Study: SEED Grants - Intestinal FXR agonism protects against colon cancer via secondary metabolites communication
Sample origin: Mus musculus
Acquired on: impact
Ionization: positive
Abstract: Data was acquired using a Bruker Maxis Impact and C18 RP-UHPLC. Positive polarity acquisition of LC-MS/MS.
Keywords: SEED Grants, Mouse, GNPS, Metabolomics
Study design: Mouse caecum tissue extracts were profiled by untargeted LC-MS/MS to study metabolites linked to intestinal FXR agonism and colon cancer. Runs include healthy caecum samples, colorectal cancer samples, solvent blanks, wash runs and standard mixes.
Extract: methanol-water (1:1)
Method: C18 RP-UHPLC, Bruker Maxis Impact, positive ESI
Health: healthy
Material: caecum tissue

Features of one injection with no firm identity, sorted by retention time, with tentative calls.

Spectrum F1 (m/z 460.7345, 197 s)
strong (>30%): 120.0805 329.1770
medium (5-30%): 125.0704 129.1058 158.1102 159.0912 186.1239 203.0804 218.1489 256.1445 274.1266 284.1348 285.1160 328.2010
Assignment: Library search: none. No formula scored well. Small ions: 159.0912 C10H11N2+, 120.0805 C8H10N+. Possible markers: 159.0912 (tryptophan immonium), 120.0805 (phenylalanine immonium).

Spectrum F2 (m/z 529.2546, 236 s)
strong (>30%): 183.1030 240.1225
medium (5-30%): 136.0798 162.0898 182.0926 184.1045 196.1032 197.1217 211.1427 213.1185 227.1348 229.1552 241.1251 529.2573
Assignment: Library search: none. No formula scored well.

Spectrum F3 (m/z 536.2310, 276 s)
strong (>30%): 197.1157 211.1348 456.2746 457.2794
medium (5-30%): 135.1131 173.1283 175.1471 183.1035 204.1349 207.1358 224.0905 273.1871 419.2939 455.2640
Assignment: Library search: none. No formula scored well. Losses from the precursor: SO3 to 456.2746. Small ions: 173.1283 C8H17N2O2+, 135.1131 C5H15N2O2+.

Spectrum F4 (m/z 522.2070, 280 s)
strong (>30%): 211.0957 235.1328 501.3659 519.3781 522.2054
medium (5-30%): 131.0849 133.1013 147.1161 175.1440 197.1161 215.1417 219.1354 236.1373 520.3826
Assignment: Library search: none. No formula scored well. Small ions: 133.1013 C10H13+.

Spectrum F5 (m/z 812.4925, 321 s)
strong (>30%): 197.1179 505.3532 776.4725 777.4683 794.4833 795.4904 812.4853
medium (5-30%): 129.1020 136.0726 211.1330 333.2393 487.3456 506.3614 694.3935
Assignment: Best ion formula, uncertain: C46H70NO11+. (p = 0.54).
Possible structures for C46H69NO11 [M+H]+ (probability): CC1=CC(C)C(=O)CC(C(C)CC2CCC(O)CC2)OC(=O)C2CCCN2C(=O)C(=O)C2(O)OC(CCC2C)CC(O)C(C)=CC=CC=CC(C)CCC(=O)CC1O 0.06; saponaceol A, COC(=O)C(Cc1ccccc1)NC(=O)CC(C)(O)CC(=O)OC1C(O)CC2(C)C3=C(CCC2C1(C)C)C1(C)CCC(C2CCC(C(C)(C)O)OC2O)C1(C)C(O)C3 0.04; COC1CC(CC(C)C2CC=C(C)C(O)CC(=O)C(C)CC(C)C=CC=CC=C(C)C(O)CC3CCC(C)C(O)(O3)C(=O)C(=O)N3CCCCC3C(=O)O2)CCC1=O 0.04; none of these 0.86

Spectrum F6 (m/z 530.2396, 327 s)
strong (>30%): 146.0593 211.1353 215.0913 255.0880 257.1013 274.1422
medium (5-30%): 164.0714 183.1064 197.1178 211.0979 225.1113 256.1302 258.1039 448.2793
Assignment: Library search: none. No formula scored well.

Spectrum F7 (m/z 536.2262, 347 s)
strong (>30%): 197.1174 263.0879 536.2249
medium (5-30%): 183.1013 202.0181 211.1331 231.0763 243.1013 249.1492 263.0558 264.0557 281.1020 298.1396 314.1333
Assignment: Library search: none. Ranked ion formulas (unconfirmed): C22H38N3O10S+, score 0.09.

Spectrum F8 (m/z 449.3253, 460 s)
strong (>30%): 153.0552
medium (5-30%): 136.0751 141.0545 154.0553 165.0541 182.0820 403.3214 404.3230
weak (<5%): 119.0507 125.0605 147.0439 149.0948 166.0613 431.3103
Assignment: Likely formula C27H44O5 ([M+H]+, ion C27H45O5+). (p = 0.78)

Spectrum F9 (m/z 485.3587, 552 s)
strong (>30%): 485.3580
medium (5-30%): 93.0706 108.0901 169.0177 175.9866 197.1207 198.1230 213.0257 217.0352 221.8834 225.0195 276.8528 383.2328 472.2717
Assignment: Best ion formula, uncertain: C29H50NaO4+. This ion alone may not settle the call.

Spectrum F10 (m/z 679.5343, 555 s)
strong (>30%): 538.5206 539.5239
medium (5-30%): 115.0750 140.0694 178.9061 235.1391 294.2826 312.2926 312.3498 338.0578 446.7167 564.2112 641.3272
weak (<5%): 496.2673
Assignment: A weak lead: PE-Cer 34:0;O3, C36H75N2O7P, [M+H]+. A better scan would help confirm this. (p = 0.53)
